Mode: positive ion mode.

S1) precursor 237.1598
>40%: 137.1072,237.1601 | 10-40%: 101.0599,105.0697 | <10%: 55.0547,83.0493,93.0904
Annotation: Ion C13H21N2O2+, likely [M+H]+ of C13H20N2O2; structure open. This scan alone may not settle the call. tR 0.9 min.
Peak formulas, by exact mass: m/z 237.1601 C13H21N2O2+ (precursor); m/z 137.1072 C8H13N2+; m/z 105.0697 C8H9+; m/z 101.0599 C5H9O2+; m/z 83.0493 C5H7O+; m/z 55.0547 C4H7+

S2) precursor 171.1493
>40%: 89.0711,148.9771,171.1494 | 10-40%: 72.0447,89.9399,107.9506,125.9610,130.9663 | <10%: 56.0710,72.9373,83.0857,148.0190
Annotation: Ion formula probably C9H19N2O+. Much of the strong signal is not assigned to this ion. tR 0.9 min.

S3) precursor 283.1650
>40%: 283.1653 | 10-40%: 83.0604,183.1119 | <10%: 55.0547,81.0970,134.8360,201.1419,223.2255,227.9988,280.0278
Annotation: Ion formula probably C14H23N2O4+. This scan alone may not settle the call. tR 1.0 min.
Peak formulas, by exact mass: m/z 283.1653 C14H23N2O4+ (precursor); m/z 183.1119 C9H15N2O2+; m/z 83.0604 C4H7N2+; m/z 55.0547 C4H7+

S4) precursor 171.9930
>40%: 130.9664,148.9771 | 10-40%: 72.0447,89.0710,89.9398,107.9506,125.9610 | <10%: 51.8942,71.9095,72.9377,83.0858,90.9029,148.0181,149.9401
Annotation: Reads as inorganic or metal-containing ion. tR 1.0 min.

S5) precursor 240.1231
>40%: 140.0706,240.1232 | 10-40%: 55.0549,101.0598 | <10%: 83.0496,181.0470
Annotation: Ion C12H18NO4+, likely [M+H]+ of C12H17NO4; structure open. This scan alone may not settle the call. tR 1.0 min.
Peak formulas, by exact mass: m/z 240.1232 C12H18NO4+ (precursor); m/z 140.0706 C7H10NO2+; m/z 101.0598 C5H9O2+; m/z 83.0496 C5H7O+; m/z 55.0549 C4H7+

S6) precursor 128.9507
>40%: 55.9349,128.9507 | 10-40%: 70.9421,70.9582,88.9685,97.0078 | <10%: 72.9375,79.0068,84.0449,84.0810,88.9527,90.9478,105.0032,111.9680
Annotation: Reads as inorganic or metal-containing ion. tR 1.0 min.

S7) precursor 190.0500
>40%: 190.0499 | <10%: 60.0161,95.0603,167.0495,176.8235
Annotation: The ion is C10H8NO3+. This scan alone may not settle the call. tR 1.1 min.

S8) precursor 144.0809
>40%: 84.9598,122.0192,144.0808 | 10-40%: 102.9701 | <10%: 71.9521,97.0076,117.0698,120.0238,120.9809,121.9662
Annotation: Reads as inorganic or metal-containing ion. This scan alone may not settle the call. tR 1.2 min.

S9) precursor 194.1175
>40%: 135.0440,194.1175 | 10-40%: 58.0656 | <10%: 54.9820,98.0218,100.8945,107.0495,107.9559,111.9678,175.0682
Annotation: Tentatively (4-carboxyphenyl)methyl-trimethylazanium, C[N+](C)(C)Cc1ccc(C(=O)O)cc1 (C11H16NO2, [M]+). tR 1.2 min.
Possible structures for C11H16NO2 [M]+ (probability): 0.58 (4-carboxyphenyl)methyl-trimethylazanium, C[N+](C)(C)Cc1ccc(C(=O)O)cc1; 0.06 (3-carboxyphenyl)methyl-trimethylazanium, C[N+](C)(C)Cc1cccc(C(=O)O)c1; 0.36 something else
Peak formulas, by exact mass: m/z 194.1175 C11H16NO2+ (precursor); m/z 135.0440 C8H7O2+; m/z 58.0656 C3H8N+

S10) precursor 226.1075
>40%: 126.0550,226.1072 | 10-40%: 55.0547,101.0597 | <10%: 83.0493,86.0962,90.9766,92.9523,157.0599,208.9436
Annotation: Ion formula probably C11H16NO4+. tR 1.4 min.
Possible structures for C11H15NO4 [M+H]+ (probability): 0.35 5-(3-hydroxy-2-methyl-4-oxo-1-pyridinyl)pentanoic acid, Cc1c(O)c(=O)ccn1CCCCC(=O)O; 0.65 something else
Peak formulas, by exact mass: m/z 226.1072 C11H16NO4+ (precursor); m/z 126.0550 C6H8NO2+; m/z 101.0597 C5H9O2+; m/z 86.0962 C5H12N+; m/z 83.0493 C5H7O+; m/z 55.0547 C4H7+

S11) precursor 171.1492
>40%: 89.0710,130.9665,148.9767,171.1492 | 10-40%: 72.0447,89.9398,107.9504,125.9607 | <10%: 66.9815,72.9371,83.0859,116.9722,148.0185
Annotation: Ion formula probably C9H19N2O+. Much of the strong signal is not assigned to this ion. tR 1.4 min.

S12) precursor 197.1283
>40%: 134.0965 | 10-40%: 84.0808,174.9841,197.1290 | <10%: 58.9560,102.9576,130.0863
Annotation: Likely alpha-Amino-1H-pyrrole-1-hexanoic acid, NC(CCCCn1cccc1)C(=O)O (C10H16N2O2, [M+H]+). Likely class: Carboxylic acids and derivatives. tR 1.4 min.
Possible structures for C10H16N2O2 [M+H]+ (probability): 0.72 alpha-Amino-1H-pyrrole-1-hexanoic acid, NC(CCCCn1cccc1)C(=O)O; 0.28 something else
Peak formulas, by exact mass: m/z 197.1290 C10H17N2O2+ (precursor); m/z 134.0965 C9H12N+; m/z 130.0863 C6H12NO2+ (*CCCCC(N)C(=O)O); m/z 84.0808 C5H10N+

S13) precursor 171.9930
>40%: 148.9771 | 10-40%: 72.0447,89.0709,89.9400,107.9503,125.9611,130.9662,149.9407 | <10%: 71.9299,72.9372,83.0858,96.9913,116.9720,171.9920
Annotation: Reads as inorganic or metal-containing ion. tR 1.4 min.

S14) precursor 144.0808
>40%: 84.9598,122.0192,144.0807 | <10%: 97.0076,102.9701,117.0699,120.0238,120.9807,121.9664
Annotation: Reads as inorganic or metal-containing ion. This scan alone may not settle the call. tR 1.5 min.

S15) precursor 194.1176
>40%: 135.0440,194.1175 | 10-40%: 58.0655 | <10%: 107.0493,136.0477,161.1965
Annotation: Tentatively (4-carboxyphenyl)methyl-trimethylazanium, C[N+](C)(C)Cc1ccc(C(=O)O)cc1 (C11H16NO2, [M]+). tR 1.6 min.
Possible structures for C11H16NO2 [M]+ (probability): 0.58 (4-carboxyphenyl)methyl-trimethylazanium, C[N+](C)(C)Cc1ccc(C(=O)O)cc1; 0.06 (3-carboxyphenyl)methyl-trimethylazanium, C[N+](C)(C)Cc1cccc(C(=O)O)c1; 0.36 something else
Peak formulas, by exact mass: m/z 194.1175 C11H16NO2+ (precursor); m/z 135.0440 C8H7O2+; m/z 58.0655 C3H8N+

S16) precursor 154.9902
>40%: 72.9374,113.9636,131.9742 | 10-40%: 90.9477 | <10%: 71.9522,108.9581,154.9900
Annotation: Reads as inorganic or metal-containing ion. tR 1.7 min.

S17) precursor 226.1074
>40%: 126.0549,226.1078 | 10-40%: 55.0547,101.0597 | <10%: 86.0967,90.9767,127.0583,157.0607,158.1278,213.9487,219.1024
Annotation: Ion formula probably C11H16NO4+. tR 1.7 min.
Possible structures for C11H15NO4 [M+H]+ (probability): 0.35 5-(3-hydroxy-2-methyl-4-oxo-1-pyridinyl)pentanoic acid, Cc1c(O)c(=O)ccn1CCCCC(=O)O; 0.65 something else
Peak formulas, by exact mass: m/z 226.1078 C11H16NO4+ (precursor); m/z 126.0549 C6H8NO2+; m/z 101.0597 C5H9O2+; m/z 86.0967 C5H12N+; m/z 55.0547 C4H7+

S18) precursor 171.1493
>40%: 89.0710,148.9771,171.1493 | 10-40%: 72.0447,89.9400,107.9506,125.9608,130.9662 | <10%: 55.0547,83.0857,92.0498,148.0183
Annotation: Ion formula probably C9H19N2O+. Much of the strong signal is not assigned to this ion. tR 1.8 min.

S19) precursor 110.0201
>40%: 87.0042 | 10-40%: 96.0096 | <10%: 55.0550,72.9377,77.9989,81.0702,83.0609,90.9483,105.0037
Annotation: Reads as magnesium adduct ion (MgC2H4N3O+). This scan alone may not settle the call. tR 2.0 min.

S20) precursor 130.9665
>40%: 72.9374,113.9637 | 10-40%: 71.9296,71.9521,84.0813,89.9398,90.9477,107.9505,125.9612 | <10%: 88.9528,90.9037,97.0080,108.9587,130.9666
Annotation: Reads as inorganic or metal-containing ion. tR 2.1 min.

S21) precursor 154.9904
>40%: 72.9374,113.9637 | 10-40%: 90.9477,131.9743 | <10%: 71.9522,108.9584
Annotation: Reads as inorganic or metal-containing ion. tR 2.1 min.

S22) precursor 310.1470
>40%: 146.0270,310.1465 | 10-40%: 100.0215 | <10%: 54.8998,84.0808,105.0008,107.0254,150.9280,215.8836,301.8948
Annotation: Ion formula probably C16H24NO3S+. This scan alone may not settle the call. tR 2.1 min.
Possible structures for C16H23NO3S [M+H]+ (probability): 0.24 CCC(C)(C)c1ccc(OCC2NC(C(=O)O)CS2)cc1; 0.07 Cc1ccc(C(C)(C)C)c(OCC2NC(C(=O)O)CS2)c1; 0.69 something else
Peak formulas, by exact mass: m/z 310.1465 C16H24NO3S+ (precursor); m/z 146.0270 C5H8NO2S+; m/z 105.0008 C3H5O2S+; m/z 100.0215 C4H6NS+; m/z 84.0808 C5H10N+

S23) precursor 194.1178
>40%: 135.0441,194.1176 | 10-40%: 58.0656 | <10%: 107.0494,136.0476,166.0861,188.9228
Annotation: Tentatively (4-carboxyphenyl)methyl-trimethylazanium, C[N+](C)(C)Cc1ccc(C(=O)O)cc1 (C11H16NO2, [M]+). tR 2.1 min.
Possible structures for C11H16NO2 [M]+ (probability): 0.58 (4-carboxyphenyl)methyl-trimethylazanium, C[N+](C)(C)Cc1ccc(C(=O)O)cc1; 0.06 (3-carboxyphenyl)methyl-trimethylazanium, C[N+](C)(C)Cc1cccc(C(=O)O)c1; 0.36 something else
Peak formulas, by exact mass: m/z 194.1176 C11H16NO2+ (precursor); m/z 135.0441 C8H7O2+; m/z 107.0494 C7H7O+; m/z 58.0656 C3H8N+

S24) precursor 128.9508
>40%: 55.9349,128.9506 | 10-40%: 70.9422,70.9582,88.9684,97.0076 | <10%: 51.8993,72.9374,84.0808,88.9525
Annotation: Reads as inorganic or metal-containing ion. tR 2.1 min.

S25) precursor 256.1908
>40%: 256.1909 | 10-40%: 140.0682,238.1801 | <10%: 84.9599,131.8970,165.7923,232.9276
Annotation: The ion is C14H26NO3+. This scan alone may not settle the call. tR 2.2 min.

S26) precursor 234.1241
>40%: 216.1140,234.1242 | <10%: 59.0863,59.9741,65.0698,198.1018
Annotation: Ion C12H16N3O2+, likely [M+H]+ of C12H15N3O2; structure open. This scan alone may not settle the call. tR 2.3 min.
Peak formulas, by exact mass: m/z 234.1242 C12H16N3O2+ (precursor); m/z 216.1140 C12H14N3O+; m/z 198.1018 C12H12N3+; m/z 59.0863 C4H11+

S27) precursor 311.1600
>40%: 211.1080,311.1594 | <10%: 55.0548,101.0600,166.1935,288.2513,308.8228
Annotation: Ion C15H23N2O5+, likely [M+H]+ of C15H22N2O5; structure open. This scan alone may not settle the call. tR 2.3 min.
Peak formulas, by exact mass: m/z 311.1594 C15H23N2O5+ (precursor); m/z 211.1080 C10H15N2O3+; m/z 101.0600 C5H9O2+; m/z 55.0548 C4H7+

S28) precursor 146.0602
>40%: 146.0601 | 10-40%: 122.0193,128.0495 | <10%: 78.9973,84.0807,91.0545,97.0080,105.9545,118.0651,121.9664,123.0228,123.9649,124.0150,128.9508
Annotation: The ion is C9H8NO+. tR 2.3 min.

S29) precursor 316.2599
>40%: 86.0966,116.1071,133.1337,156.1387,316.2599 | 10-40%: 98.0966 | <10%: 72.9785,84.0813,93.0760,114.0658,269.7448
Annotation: By mass alone: 156.1387 C9H18NO+, 133.1337 C6H17N2O+, 116.1071 C6H14NO+, 98.0966 C6H12N+, 86.0966 C5H12N+, 84.0813 C5H10N+. Possible markers: 86.0966 (leucine or isoleucine immonium). Ranked ion formulas (unconfirmed): C16H34N3O3+ 0.47. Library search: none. tR 2.3 min.

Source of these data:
Species: Rattus
Mass spectrometer: Q Exactive
Preparation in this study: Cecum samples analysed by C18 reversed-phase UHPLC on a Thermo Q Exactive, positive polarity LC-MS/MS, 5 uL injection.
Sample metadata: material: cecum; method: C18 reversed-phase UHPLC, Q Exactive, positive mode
Project: SEED - Rat Cecum
Keywords: SEED, CMI, rat, cecum
